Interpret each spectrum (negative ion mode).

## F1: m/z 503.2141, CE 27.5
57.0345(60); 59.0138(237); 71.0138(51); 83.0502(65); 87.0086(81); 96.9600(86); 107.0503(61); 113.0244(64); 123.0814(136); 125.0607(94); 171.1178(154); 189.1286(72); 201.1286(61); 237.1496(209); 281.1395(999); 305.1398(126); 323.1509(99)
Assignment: Likely CC(C=CC1(O)C2(C)COC1(C)CC(O)C2)=CC(=O)OC1OC(CO)C(O)C(O)C1O or a close isomer (C21H32O10, [M+CH3COO]-). (p = 0.77).
Assigned peaks: m/z 57.0345 C3H5O-; m/z 59.0138 C2H3O2-; m/z 71.0138 C3H3O2-; m/z 83.0502 C5H7O-; m/z 87.0086 C3H3O3-; m/z 107.0503 C7H7O-; m/z 113.0244 C5H5O3-; m/z 123.0814 C8H11O-; m/z 125.0607 C7H9O2-; m/z 171.1178 C13H15-; m/z 189.1286 C13H17O-; m/z 201.1286 C14H17O-; m/z 237.1496 C14H21O3-; m/z 281.1395 C15H21O5-; m/z 305.1398 C17H21O5-
Ranked candidates for C21H32O10 [M+CH3COO]-: CC(C=CC1(O)C2(C)COC1(C)CC(O)C2)=CC(=O)OC1OC(CO)C(O)C(O)C1O: 30%; dihydrophaseic acid 4-O-glucoside, CC(C=CC1(O)C2(C)COC1(C)CC(OC1OC(CO)C(O)C(O)C1O)C2)=CC(=O)O: 12%; CC1C2(OC3OC(CO)C(O)C(O)C3O)CC34CC(=O)OC3(CC(O)C4C)C1(C)CO2: 3%; something else: 55%

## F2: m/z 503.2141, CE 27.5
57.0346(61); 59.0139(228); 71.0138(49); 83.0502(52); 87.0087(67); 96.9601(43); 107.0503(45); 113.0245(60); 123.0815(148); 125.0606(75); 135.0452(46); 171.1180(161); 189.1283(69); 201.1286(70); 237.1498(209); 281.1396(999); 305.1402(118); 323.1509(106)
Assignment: Likely CC(C=CC1(O)C2(C)COC1(C)CC(O)C2)=CC(=O)OC1OC(CO)C(O)C(O)C1O or a close isomer (C21H32O10, [M+CH3COO]-). (p = 0.78).
Assigned peaks: m/z 57.0346 C3H5O-; m/z 59.0139 C2H3O2-; m/z 71.0138 C3H3O2-; m/z 83.0502 C5H7O-; m/z 87.0087 C3H3O3-; m/z 107.0503 C7H7O-; m/z 113.0245 C5H5O3-; m/z 123.0815 C8H11O-; m/z 125.0606 C7H9O2-; m/z 135.0452 C8H7O2-; m/z 171.1180 C13H15-; m/z 189.1283 C13H17O-; m/z 201.1286 C14H17O-; m/z 237.1498 C14H21O3-; m/z 281.1396 C15H21O5-
Ranked candidates for C21H32O10 [M+CH3COO]-: CC(C=CC1(O)C2(C)COC1(C)CC(O)C2)=CC(=O)OC1OC(CO)C(O)C(O)C1O: 30%; dihydrophaseic acid 4-O-glucoside, CC(C=CC1(O)C2(C)COC1(C)CC(OC1OC(CO)C(O)C(O)C1O)C2)=CC(=O)O: 12%; CC1C2(OC3OC(CO)C(O)C(O)C3O)CC34CC(=O)OC3(CC(O)C4C)C1(C)CO2: 3%; something else: 55%

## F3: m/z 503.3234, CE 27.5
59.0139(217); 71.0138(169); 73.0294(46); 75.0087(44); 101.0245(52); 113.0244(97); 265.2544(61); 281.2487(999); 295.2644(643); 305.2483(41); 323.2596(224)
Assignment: Ion formula probably C26H47O9-. (p = 0.65).
Assigned peaks: m/z 59.0139 C2H3O2-; m/z 71.0138 C3H3O2-; m/z 73.0294 C3H5O2-; m/z 75.0087 C2H3O3-; m/z 101.0245 C4H5O3-; m/z 113.0244 C5H5O3-; m/z 281.2487 C18H33O2-; m/z 295.2644 C19H35O2-; m/z 305.2483 C20H33O2-; m/z 323.2596 C20H35O3-

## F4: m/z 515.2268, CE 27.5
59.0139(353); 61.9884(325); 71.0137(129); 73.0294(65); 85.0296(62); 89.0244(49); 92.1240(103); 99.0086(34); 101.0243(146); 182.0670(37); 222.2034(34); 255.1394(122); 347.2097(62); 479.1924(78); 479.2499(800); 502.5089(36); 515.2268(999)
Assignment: Neutral losses: HCl to 479.2499. Low-mass fragments fit 101.0243 C4H5O3-, 89.0244 C3H5O3-, 85.0296 C4H5O2-, 73.0294 C3H5O2-, 71.0137 C3H3O2-, 59.0139 C2H3O2-.

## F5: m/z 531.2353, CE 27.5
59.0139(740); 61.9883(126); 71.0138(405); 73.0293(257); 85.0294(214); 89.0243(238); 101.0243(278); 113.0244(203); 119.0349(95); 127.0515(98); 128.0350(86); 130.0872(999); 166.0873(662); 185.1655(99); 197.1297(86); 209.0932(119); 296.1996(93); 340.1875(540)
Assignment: Formula candidates: C27H35N2O9- (100% of fragment height). Low-mass fragments fit 166.0873 C9H12NO2-, 130.0872 C6H12NO2-, 128.0350 C5H6NO3-, 127.0515 C5H7N2O2-, 119.0349 C4H7O4-, 113.0244 C5H5O3-, 101.0243 C4H5O3-, 89.0243 C3H5O3-, 85.0294 C4H5O2-, 73.0293 C3H5O2-, 71.0138 C3H3O2-, 59.0139 C2H3O2-.

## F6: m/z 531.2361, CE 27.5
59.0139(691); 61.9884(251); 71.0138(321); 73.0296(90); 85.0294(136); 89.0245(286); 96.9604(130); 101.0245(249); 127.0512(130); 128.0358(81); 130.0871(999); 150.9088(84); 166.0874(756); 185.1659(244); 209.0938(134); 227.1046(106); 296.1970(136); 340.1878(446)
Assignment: Low-mass fragments fit 166.0874 C9H12NO2-, 130.0871 C6H12NO2-, 127.0512 C5H7N2O2-, 101.0245 C4H5O3-, 89.0245 C3H5O3-, 85.0294 C4H5O2-, 73.0296 C3H5O2-, 71.0138 C3H3O2-, 59.0139 C2H3O2-.

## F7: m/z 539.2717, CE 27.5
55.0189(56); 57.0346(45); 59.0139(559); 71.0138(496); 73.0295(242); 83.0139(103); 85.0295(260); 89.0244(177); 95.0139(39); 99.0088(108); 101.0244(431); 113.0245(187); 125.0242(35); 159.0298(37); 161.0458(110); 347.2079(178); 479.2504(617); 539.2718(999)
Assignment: Ion formula probably C24H43O13-. (p = 0.62).
Assigned peaks: m/z 55.0189 C3H3O-; m/z 57.0346 C3H5O-; m/z 59.0139 C2H3O2-; m/z 71.0138 C3H3O2-; m/z 73.0295 C3H5O2-; m/z 83.0139 C4H3O2-; m/z 85.0295 C4H5O2-; m/z 89.0244 C3H5O3-; m/z 95.0139 C5H3O2-; m/z 99.0088 C4H3O3-; m/z 101.0244 C4H5O3-; m/z 113.0245 C5H5O3-; m/z 125.0242 C6H5O3-; m/z 159.0298 C6H7O5-; m/z 161.0458 C6H9O5-; m/z 347.2079 C17H31O7-; m/z 479.2504 C22H39O11-; m/z 539.2718 C24H43O13- (precursor)

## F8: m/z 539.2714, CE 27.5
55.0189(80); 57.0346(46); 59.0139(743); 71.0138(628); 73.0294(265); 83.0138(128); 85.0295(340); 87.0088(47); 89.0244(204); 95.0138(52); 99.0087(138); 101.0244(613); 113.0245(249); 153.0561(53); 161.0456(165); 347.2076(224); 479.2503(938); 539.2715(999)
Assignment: Ion formula probably C24H43O13-. (p = 0.62).
Assigned peaks: m/z 55.0189 C3H3O-; m/z 57.0346 C3H5O-; m/z 59.0139 C2H3O2-; m/z 71.0138 C3H3O2-; m/z 73.0294 C3H5O2-; m/z 83.0138 C4H3O2-; m/z 85.0295 C4H5O2-; m/z 87.0088 C3H3O3-; m/z 89.0244 C3H5O3-; m/z 95.0138 C5H3O2-; m/z 99.0087 C4H3O3-; m/z 101.0244 C4H5O3-; m/z 113.0245 C5H5O3-; m/z 153.0561 C8H9O3-; m/z 161.0456 C6H9O5-; m/z 347.2076 C17H31O7-; m/z 479.2503 C22H39O11-; m/z 539.2715 C24H43O13- (precursor)

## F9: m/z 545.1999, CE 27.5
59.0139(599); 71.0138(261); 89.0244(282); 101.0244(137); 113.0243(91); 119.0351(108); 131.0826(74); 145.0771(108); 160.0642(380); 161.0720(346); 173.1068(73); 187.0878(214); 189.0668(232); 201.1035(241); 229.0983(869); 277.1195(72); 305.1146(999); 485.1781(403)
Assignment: Formula candidates: C23H33N2O13- (95% of fragment height). Neutral losses: C2H4O2 to 485.1781. Low-mass fragments fit 145.0771 C9H9N2-, 131.0826 C5H11N2O2-, 119.0351 C4H7O4-, 113.0243 C5H5O3-, 101.0244 C4H5O3-, 89.0244 C3H5O3-, 71.0138 C3H3O2-, 59.0139 C2H3O2-.

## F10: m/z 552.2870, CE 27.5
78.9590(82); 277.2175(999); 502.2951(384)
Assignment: Tentatively the lipid LPC 18:3 (C26H48NO7P, [M+Cl]-). (p = 0.60).
Assigned peaks: m/z 277.2175 C18H29O2-

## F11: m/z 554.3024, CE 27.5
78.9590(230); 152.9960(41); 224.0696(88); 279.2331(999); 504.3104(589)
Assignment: Probably LPC 18:2, C26H50NO7P, as [M+Cl]-. (p = 0.71).
Assigned peaks: m/z 279.2331 C18H31O2-

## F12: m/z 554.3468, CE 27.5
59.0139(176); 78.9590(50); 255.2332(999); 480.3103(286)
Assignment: Probably LPC 16:0, C24H50NO7P, as [M+CH3COO]-. (p = 0.75).
Assigned peaks: m/z 59.0139 C2H3O2-; m/z 78.9590 O3P-; m/z 255.2332 C16H31O2-; m/z 480.3103 C23H47NO7P-

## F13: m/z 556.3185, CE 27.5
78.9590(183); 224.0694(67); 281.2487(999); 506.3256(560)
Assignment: Tentatively the lipid LPC 18:1 (C26H52NO7P, [M+Cl]-). (p = 0.57).
Assigned peaks: m/z 281.2487 C18H33O2-

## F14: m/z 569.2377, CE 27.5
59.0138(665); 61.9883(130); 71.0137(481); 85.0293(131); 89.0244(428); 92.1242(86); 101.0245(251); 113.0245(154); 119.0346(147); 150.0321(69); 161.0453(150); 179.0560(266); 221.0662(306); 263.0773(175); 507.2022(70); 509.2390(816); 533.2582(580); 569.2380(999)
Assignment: Low-mass fragments fit 161.0453 C6H9O5-, 113.0245 C5H5O3-, 101.0245 C4H5O3-, 89.0244 C3H5O3-, 85.0293 C4H5O2-, 71.0137 C3H3O2-, 59.0138 C2H3O2-.

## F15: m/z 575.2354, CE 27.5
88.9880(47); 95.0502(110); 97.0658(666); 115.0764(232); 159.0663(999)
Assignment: Formula candidates: C26H39O14- (94% of fragment height); C27H35N4O10- (97% of fragment height). Under C26H39O14-: peaks explained: 159.0663 C7H11O4-, 115.0764 C6H11O2-, 97.0658 C6H9O-, 95.0502 C6H7O-, 88.9880 C2HO4-.

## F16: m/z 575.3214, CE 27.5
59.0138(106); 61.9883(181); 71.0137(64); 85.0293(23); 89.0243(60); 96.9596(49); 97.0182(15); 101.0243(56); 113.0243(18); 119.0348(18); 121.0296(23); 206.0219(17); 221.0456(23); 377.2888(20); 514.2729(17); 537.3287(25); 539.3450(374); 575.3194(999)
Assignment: Neutral losses: HCl to 539.3450. Low-mass fragments fit 101.0243 C4H5O3-, 89.0243 C3H5O3-, 85.0293 C4H5O2-, 71.0137 C3H3O2-, 59.0138 C2H3O2-.

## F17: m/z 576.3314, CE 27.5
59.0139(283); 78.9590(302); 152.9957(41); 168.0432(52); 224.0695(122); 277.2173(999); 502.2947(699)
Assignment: Likely formula C26H48NO7P ([M+CH3COO]-, ion C28H51NO9P-). Likely class: Glycerophospholipids. (p = 0.85).
Assigned peaks: m/z 59.0139 C2H3O2-; m/z 78.9590 O3P-; m/z 152.9957 C3H6O5P-; m/z 168.0432 C4H11NO4P-; m/z 224.0695 C7H15NO5P-; m/z 277.2173 C18H29O2-; m/z 502.2947 C25H45NO7P-

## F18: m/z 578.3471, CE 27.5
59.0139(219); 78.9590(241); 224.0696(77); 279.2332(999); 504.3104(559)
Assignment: Tentatively the lipid LPC 18:2 (C26H50NO7P, [M+CH3COO]-). (p = 0.50).
Assigned peaks: m/z 59.0139 C2H3O2-; m/z 78.9590 O3P-; m/z 224.0696 C7H15NO5P-; m/z 279.2332 C18H31O2-; m/z 504.3104 C25H47NO7P-

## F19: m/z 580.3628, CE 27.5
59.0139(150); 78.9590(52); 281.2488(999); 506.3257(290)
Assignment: Tentatively the lipid LPC 18:1 (C26H52NO7P, [M+CH3COO]-). (p = 0.58).
Assigned peaks: m/z 59.0139 C2H3O2-; m/z 78.9590 O3P-; m/z 281.2488 C18H33O2-; m/z 506.3257 C25H49NO7P-

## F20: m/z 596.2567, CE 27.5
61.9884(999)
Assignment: Formula candidates: C25H42NO15- (100% of fragment height); C26H46NO10S2- (100% of fragment height).

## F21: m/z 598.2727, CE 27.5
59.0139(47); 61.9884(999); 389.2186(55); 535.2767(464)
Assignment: Formula candidates: C36H41NO5P- (97% of fragment height).

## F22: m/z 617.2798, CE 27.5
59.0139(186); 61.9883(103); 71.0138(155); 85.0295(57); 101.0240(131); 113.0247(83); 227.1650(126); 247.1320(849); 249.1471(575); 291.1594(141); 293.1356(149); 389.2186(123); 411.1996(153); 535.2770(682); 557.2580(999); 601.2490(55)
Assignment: Neutral losses: C2H4O2 to 557.2580. Low-mass fragments fit 113.0247 C5H5O3-, 101.0240 C4H5O3-, 85.0295 C4H5O2-, 71.0138 C3H3O2-, 59.0139 C2H3O2-.

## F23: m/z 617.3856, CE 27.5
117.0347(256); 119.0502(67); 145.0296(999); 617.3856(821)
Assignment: Tentatively 3-O-E-p-coumaroyl alphitolic acid, C=C(C)C1CCC2(C(=O)O)CCC3(C)C(CCC4C5(C)CC(O)C(OC(=O)C=Cc6ccc(O)cc6)C(C)(C)C5CCC43C)C12 or a related isomer (C39H54O6, [M-H]-). Likely class: Prenol lipids. (p = 0.66).
Assigned peaks: m/z 117.0347 C8H5O-; m/z 119.0502 C8H7O-; m/z 145.0296 C9H5O2-; m/z 617.3856 C39H53O6- (precursor)
Ranked candidates for C39H54O6 [M-H]-: 3-O-cis-Coumaroylmaslinic acid, CC1(C)CCC2(C(=O)O)CCC3(C)C(=CCC4C5(C)CC(O)C(OC(=O)C=Cc6ccc(O)cc6)C(C)(C)C5CCC43C)C2C1: 10%; CC1CCC2(C(=O)O)CCC3(C)C(=CCC4C5(C)CC(O)C(OC(=O)C=Cc6ccc(O)cc6)C(C)(C)C5CCC43C)C2C1C: 5%; 3-O-E-p-coumaroyl alphitolic acid, C=C(C)C1CCC2(C(=O)O)CCC3(C)C(CCC4C5(C)CC(O)C(OC(=O)C=Cc6ccc(O)cc6)C(C)(C)C5CCC43C)C12: 5%; CC1CC(C(=O)O)C2CCC3(C)C(=CCC4C5(C)CC(O)C(OC(=O)C=Cc6ccc(O)cc6)C(C)(C)C5CCC43C)C2C1C: 4%; something else: 76%

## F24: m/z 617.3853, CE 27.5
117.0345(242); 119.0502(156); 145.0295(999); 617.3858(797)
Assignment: Tentatively 3-O-E-p-coumaroyl alphitolic acid, C=C(C)C1CCC2(C(=O)O)CCC3(C)C(CCC4C5(C)CC(O)C(OC(=O)C=Cc6ccc(O)cc6)C(C)(C)C5CCC43C)C12 or a related isomer (C39H54O6, [M-H]-). Likely class: Prenol lipids. (p = 0.66).
Assigned peaks: m/z 117.0345 C8H5O-; m/z 119.0502 C8H7O-; m/z 145.0295 C9H5O2-; m/z 617.3858 C39H53O6- (precursor)
Ranked candidates for C39H54O6 [M-H]-: 3-O-cis-Coumaroylmaslinic acid, CC1(C)CCC2(C(=O)O)CCC3(C)C(=CCC4C5(C)CC(O)C(OC(=O)C=Cc6ccc(O)cc6)C(C)(C)C5CCC43C)C2C1: 10%; CC1CCC2(C(=O)O)CCC3(C)C(=CCC4C5(C)CC(O)C(OC(=O)C=Cc6ccc(O)cc6)C(C)(C)C5CCC43C)C2C1C: 5%; 3-O-E-p-coumaroyl alphitolic acid, C=C(C)C1CCC2(C(=O)O)CCC3(C)C(CCC4C5(C)CC(O)C(OC(=O)C=Cc6ccc(O)cc6)C(C)(C)C5CCC43C)C12: 5%; CC1CC(C(=O)O)C2CCC3(C)C(=CCC4C5(C)CC(O)C(OC(=O)C=Cc6ccc(O)cc6)C(C)(C)C5CCC43C)C2C1C: 4%; something else: 76%

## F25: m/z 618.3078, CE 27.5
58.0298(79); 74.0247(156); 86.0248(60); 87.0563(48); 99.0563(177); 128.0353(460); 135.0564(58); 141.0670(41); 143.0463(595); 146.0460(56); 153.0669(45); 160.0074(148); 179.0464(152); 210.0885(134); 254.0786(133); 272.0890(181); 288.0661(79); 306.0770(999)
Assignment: Formula candidates: C28H48N3O10S- (97% of fragment height). Low-mass fragments fit 146.0460 C5H8NO4-, 143.0463 C5H7N2O3-, 128.0353 C5H6NO3-, 99.0563 C4H7N2O-, 86.0248 C3H4NO2-, 74.0247 C2H4NO2-, 58.0298 C2H4NO-.

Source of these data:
Organism listed for the study: Manihot esculenta
Acquired on: Q Exactive
Data set: Reference metabolome of Manihot esculenta, several tissues, redundant spectra removed
